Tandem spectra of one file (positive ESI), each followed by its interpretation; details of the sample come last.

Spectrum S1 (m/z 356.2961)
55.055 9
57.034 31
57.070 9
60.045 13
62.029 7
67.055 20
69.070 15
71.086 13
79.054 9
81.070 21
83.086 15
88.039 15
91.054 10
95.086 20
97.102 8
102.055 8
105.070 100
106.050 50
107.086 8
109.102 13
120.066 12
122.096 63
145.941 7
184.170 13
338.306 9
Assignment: Low-mass fragments fit 122.096 C8H12N+, 120.066 C4H10NO3+, 109.102 C8H13+, 107.086 C8H11+, 106.050 C3H8NO3+, 105.070 C8H9+, 102.055 C4H8NO2+, 97.102 C7H13+, 95.086 C7H11+, 91.054 C7H7+, 88.039 C3H6NO2+, 83.086 C6H11+, 81.070 C6H9+, 79.054 C6H7+, 71.086 C5H11+, 69.070 C5H9+, 67.055 C5H7+, 60.045 C2H6NO+, 57.070 C4H9+, 57.034 C3H5O+, 55.055 C4H7+. Elutes at 405 s.

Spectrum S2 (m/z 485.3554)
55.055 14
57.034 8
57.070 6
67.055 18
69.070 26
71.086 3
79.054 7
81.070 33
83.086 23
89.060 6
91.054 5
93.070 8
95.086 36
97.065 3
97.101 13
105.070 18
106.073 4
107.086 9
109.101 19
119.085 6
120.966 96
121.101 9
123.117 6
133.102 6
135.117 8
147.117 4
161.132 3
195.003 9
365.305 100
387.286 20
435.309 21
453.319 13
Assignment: Low-mass fragments fit 135.117 C10H15+, 133.102 C10H13+, 123.117 C9H15+, 121.101 C9H13+, 119.085 C9H11+, 109.101 C8H13+, 107.086 C8H11+, 105.070 C8H9+, 97.101 C7H13+, 95.086 C7H11+, 93.070 C7H9+, 91.054 C7H7+, 89.060 C4H9O2+, 83.086 C6H11+, 81.070 C6H9+, 79.054 C6H7+, 69.070 C5H9+, 67.055 C5H7+, 57.070 C4H9+, 57.034 C3H5O+, 55.055 C4H7+. Elutes at 418 s.

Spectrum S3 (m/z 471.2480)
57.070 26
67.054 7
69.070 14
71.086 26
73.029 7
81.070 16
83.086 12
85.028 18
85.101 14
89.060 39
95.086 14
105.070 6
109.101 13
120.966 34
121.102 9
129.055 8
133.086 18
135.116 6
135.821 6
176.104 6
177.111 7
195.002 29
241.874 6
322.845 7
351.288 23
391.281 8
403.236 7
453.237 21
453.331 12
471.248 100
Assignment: Mass differences fit H2O to 453.237, HPO3 to 391.281. Low-mass fragments fit 135.116 C10H15+, 133.086 C6H13O3+, 109.101 C8H13+, 105.070 C8H9+, 95.086 C7H11+, 89.060 C4H9O2+, 85.101 C6H13+, 85.028 C4H5O2+, 83.086 C6H11+, 81.070 C6H9+, 73.029 C3H5O2+, 71.086 C5H11+, 69.070 C5H9+, 67.054 C5H7+, 57.070 C4H9+. Often a marker: 133.086 (polyethylene glycol unit), 89.060 (polyethylene glycol unit); isomers are possible. Elutes at 412 s.

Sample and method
Source given for the study: environmental samples
Acquired on: Q Exactive
Method: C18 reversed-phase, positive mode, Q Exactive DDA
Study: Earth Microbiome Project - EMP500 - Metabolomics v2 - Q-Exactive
